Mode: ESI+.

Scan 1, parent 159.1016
81.0697 (77) C6H9+ loss of C2H6O3 | 95.0836 (89) | 97.0647 (390) C6H9O+ loss of C2H6O2 |
98.0690 (59) | 141.0921 (999) C8H13O2+ loss of H2O | 142.0939 (74) |
159.1013 (148) C8H15O3+ precursor
Which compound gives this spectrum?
Likely formula C8H14O3 ([M+H]+, ion C8H15O3+). A better scan would help confirm this. Confidence 0.92. RT = 60 s

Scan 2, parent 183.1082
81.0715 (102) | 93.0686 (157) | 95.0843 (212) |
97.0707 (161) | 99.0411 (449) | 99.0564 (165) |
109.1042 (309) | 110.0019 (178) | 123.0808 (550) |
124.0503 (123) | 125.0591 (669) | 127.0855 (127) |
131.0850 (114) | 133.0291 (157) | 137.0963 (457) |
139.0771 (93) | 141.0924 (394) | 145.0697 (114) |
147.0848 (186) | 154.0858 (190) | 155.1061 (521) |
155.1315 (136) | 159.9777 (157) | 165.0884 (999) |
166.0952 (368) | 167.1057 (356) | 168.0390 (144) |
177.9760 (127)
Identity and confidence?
Unassigned. RT = 72 s

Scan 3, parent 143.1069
82.0803 (39) | 83.0345 (44) | 85.0305 (63) |
85.0670 (94) | 86.0681 (38) | 97.1013 (150) C7H13+ loss of CH2O2 |
107.0869 (202) | 111.0420 (27) | 121.9752 (39) |
125.0263 (79) | 125.0608 (48) | 125.0953 (510) C8H13O+ loss of H2O |
126.1007 (51) | 143.1071 (999) C8H15O2+ precursor
Best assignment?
Likely formula C8H14O2 ([M+H]+, ion C8H15O2+). A better scan would help confirm this. Confidence 0.78. RT = 45 s.
Possible structures for C8H14O2 [M+H]+ (probability): gamma-Octanolactone, CCCCC1CCC(=O)O1: 0.11 | 4,6-dimethyloxepan-2-one, CC1COC(=O)CC(C)C1: 0.04 | 2,2,5,5-tetramethyloxolan-3-one, CC1(C)CC(=O)C(C)(C)O1: 0.03 | 4-hydroxy-6-methylhept-3-en-2-one, CC(=O)C=C(O)CC(C)C: 0.03 | something else: 0.79

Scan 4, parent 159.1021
79.0575 (62) | 81.0720 (87) | 97.0632 (397) |
99.0807 (174) C6H11O+ loss of C2H4O2 | 123.0849 (94) | 127.0750 (58) C7H11O2+ loss of CH4O |
131.0507 (74) | 139.0585 (96) | 140.9271 (49) |
141.0025 (60) | 141.0910 (999) C8H13O2+ loss of H2O | 157.0829 (60) |
159.1007 (167) C8H15O3+ precursor
Which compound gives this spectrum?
Likely formula C8H14O3 ([M+H]+, ion C8H15O3+). A better scan would help confirm this. Confidence 0.81. RT = 57 s

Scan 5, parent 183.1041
81.0695 (47) C6H9+ | 95.0874 (45) | 97.0621 (28) |
99.0443 (73) C5H7O2+ loss of C5H8O | 109.1019 (28) C8H13+ loss of C2H2O3 | 113.0606 (15) C6H9O2+ loss of C4H6O |
113.0935 (16) | 123.0520 (24) | 123.0799 (155) C8H11O+ loss of C2H4O2 |
125.0593 (290) C7H9O2+ loss of C3H6O | 127.0754 (24) C7H11O2+ loss of C3H4O | 133.0301 (34) |
137.0226 (39) | 137.0583 (46) | 137.0939 (56) |
138.0612 (17) | 141.0906 (25) C8H13O2+ loss of C2H2O | 147.0841 (28) |
155.1044 (63) | 159.9574 (16) | 161.0612 (18) |
165.0547 (25) | 165.0910 (295) C10H13O2+ loss of H2O | 166.0530 (16) |
167.1079 (18) | 168.0437 (29) | 176.0793 (21) |
183.1015 (999) C10H15O3+ precursor
Annotation?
Likely formula C10H14O3 ([M+H]+, ion C10H15O3+). Confidence 0.84. RT = 75 s

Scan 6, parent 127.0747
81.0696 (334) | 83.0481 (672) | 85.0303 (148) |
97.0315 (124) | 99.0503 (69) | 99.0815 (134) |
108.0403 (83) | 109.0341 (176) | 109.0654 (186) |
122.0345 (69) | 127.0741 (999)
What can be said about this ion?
Likely formula C7H10O2 ([M+H]+, ion C7H11O2+). RT = 34 s

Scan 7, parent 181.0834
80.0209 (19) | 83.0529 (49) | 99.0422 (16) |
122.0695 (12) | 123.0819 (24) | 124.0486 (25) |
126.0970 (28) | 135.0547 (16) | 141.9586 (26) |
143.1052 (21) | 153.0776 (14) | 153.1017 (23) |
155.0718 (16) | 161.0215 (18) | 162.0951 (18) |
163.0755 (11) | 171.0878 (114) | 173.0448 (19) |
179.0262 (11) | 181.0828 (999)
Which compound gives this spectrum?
Ion formula probably C8H14NaO3+. A better scan would help confirm this. RT = 57 s

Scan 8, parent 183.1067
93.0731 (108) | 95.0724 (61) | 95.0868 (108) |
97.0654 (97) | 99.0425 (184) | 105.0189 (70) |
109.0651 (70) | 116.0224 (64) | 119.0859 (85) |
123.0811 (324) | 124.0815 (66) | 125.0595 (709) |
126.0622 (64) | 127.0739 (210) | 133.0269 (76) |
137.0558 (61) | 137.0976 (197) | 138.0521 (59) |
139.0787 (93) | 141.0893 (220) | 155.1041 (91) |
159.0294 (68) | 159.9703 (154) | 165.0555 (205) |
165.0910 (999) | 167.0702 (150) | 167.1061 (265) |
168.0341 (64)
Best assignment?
Unknown. RT = 74 s

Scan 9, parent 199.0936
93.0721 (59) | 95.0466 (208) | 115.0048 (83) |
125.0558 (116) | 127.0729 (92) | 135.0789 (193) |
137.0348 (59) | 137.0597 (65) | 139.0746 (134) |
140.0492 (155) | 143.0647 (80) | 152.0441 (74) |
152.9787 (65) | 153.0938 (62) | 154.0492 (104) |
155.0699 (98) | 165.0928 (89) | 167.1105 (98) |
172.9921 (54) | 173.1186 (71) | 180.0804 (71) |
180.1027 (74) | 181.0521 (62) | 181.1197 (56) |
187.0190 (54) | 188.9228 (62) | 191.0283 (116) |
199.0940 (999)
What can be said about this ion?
Ion formula probably C8H16NaO4+. A better scan would help confirm this. RT = 41 s

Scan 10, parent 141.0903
95.0495 (64) C6H7O+ loss of C2H6O | 95.0865 (279) C7H11+ loss of CH2O2 | 97.0648 (999) C6H9O+ loss of C2H4O |
97.1034 (89) | 98.0631 (92) | 100.0380 (83) |
111.0824 (58) | 113.0962 (138) C7H13O+ loss of CO | 118.0487 (254) |
123.0804 (144) C8H11O+ loss of H2O | 125.0946 (224) | 127.0306 (104) |
127.0501 (279) | 129.0199 (83) | 141.0917 (821) C8H13O2+ precursor
Which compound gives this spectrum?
Likely formula C8H12O2 ([M+H]+, ion C8H13O2+). Confidence 0.75. RT = 58 s

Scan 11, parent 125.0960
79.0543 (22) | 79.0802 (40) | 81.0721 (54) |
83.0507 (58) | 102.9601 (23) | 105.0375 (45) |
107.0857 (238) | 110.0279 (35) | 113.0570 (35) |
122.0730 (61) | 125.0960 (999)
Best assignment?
Likely formula C8H12O ([M+H]+, ion C8H13O+). RT = 48 s

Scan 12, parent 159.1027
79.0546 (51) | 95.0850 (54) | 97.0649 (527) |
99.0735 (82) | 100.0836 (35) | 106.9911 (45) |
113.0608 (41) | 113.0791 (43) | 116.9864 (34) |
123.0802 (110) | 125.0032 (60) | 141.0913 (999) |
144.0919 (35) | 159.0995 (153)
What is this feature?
Losses from the precursor: H2O to 141.0913. Small ions: 141.0913 C8H13O2+, 97.0649 C6H9O+, 95.0850 C7H11+. RT = 59 s

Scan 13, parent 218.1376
95.0850 (58) C7H11+ | 106.9906 (75) | 111.0824 (50) |
127.0760 (105) C7H11O2+ loss of C3H9NO2 | 133.1020 (64) | 141.0935 (61) |
145.0525 (72) | 152.9518 (44) | 153.0959 (72) |
155.1076 (194) C9H15O2+ loss of CH5NO2 | 158.0882 (64) | 165.0883 (89) |
167.1025 (66) | 180.0616 (69) | 181.0848 (66) |
183.1007 (999) C10H15O3+ loss of H2O + NH3 | 184.1077 (55) | 186.0424 (83) |
190.0790 (113) | 201.1165 (152) | 207.0494 (108) |
209.0343 (64)
Identity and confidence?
Likely formula C10H16O4 ([M+NH4]+, ion C10H20NO4+). A better scan would help confirm this. Confidence 0.83. RT = 75 s.
Possible structures for C10H16O4 [M+NH4]+ (probability): 6,9-dioxo-decanoic acid, CC(=O)CCC(=O)CCCCC(=O)O: 0.26 | 2-[1-(carboxymethyl)cyclohexyl]acetic acid, O=C(O)CC1(CC(=O)O)CCCCC1: 0.04 | something else: 0.70

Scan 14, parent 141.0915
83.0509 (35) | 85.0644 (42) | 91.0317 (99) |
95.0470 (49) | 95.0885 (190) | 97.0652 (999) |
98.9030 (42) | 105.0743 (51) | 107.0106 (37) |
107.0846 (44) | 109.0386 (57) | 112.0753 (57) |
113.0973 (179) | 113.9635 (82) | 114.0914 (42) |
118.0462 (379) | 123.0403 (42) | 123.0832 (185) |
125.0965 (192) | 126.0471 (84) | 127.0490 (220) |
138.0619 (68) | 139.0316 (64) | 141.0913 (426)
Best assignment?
Composition C8H13O2+; not identified further. A better scan would help confirm this. RT = 57 s

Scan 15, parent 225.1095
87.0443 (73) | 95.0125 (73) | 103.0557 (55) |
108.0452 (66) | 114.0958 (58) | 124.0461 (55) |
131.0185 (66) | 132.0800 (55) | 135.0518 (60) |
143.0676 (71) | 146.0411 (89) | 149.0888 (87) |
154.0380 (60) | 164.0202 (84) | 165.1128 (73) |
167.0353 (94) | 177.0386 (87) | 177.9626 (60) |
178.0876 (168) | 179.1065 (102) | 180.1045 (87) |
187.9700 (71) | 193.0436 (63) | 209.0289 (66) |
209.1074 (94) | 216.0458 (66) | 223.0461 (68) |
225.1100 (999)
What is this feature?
Small ions: 87.0443 C4H7O2+. RT = 38 s

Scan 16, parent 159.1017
97.0649 (446) C6H9O+ loss of C2H6O2 | 98.0655 (36) | 99.0832 (85) |
111.0821 (58) | 113.0981 (134) | 114.9838 (60) |
123.0810 (54) C8H11O+ loss of 2 H2O | 133.0555 (74) | 140.0267 (40) |
141.0914 (999) C8H13O2+ loss of H2O | 145.0201 (71) | 146.9592 (54) |
159.0988 (183)
What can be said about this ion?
Likely formula C8H14O3 ([M+H]+, ion C8H15O3+). A better scan would help confirm this. Confidence 0.81. RT = 56 s

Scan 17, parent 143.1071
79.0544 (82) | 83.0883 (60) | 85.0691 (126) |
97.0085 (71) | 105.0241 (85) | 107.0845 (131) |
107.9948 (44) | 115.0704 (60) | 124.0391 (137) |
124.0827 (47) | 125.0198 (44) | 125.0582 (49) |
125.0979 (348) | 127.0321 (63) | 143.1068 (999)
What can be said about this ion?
Likely formula C8H14O2 ([M+H]+, ion C8H15O2+). RT = 44 s

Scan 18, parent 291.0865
91.0558 (88) | 112.0844 (120) | 123.0436 (381) C7H7O2+ |
124.0478 (68) | 139.0391 (999) C7H7O3+ | 140.0384 (68) |
147.0445 (191) C9H7O2+ | 151.0760 (77) C9H11O2+ | 153.0903 (71) |
161.0591 (202) C10H9O2+ | 164.9866 (63) | 165.0539 (100) C9H9O3+ |
172.0749 (91) | 179.0704 (111) C10H11O3+ | 207.0617 (140) |
209.0524 (71) | 213.0771 (63) | 233.0335 (88) |
234.9501 (65) | 237.1111 (65) | 246.1381 (60) |
247.0654 (91) | 249.1292 (74) | 251.1245 (71) |
259.1144 (145) | 261.0849 (74) | 264.0692 (91) |
291.0905 (128)
Best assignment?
Likely formula C15H14O6 ([M+H]+, ion C15H15O6+). Likely class: Flavonoids. Confidence 0.78. RT = 68 s.
Possible structures for C15H14O6 [M+H]+ (probability): epicatechin, Oc1cc(O)c2c(c1)OC(c1ccc(O)c(O)c1)C(O)C2: 0.35 | 2-(2,3-dihydroxyphenyl)-3,4-dihydro-2H-chromene-3,5,7-triol, Oc1cc(O)c2c(c1)OC(c1cccc(O)c1O)C(O)C2: 0.07 | 3`,4,4`,5,7-Pentahydroxyflavan, Oc1cc(O)c2c(c1)OC(c1ccc(O)c(O)c1)CC2O: 0.05 | something else: 0.53

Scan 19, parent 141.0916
81.0759 (45) | 85.0649 (101) C5H9O+ loss of C3H4O | 95.0838 (257) |
97.0140 (49) | 97.0650 (999) C6H9O+ loss of C2H4O | 97.1008 (45) C7H13+ loss of CO2 |
98.0687 (49) | 99.0785 (36) | 100.0458 (62) |
104.0295 (73) | 107.0857 (34) | 111.9597 (47) |
112.9559 (47) | 113.0970 (165) C7H13O+ loss of CO | 118.0479 (160) |
119.0166 (60) | 119.0465 (77) | 122.0614 (47) |
123.0387 (43) | 123.0831 (120) | 125.0956 (158) |
126.0434 (73) | 127.0283 (53) | 127.0541 (240) |
130.0474 (53) | 141.0923 (768) C8H13O2+ precursor
Identity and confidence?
Composition C8H13O2+; not identified further. A better scan would help confirm this. Confidence 0.94. RT = 56 s
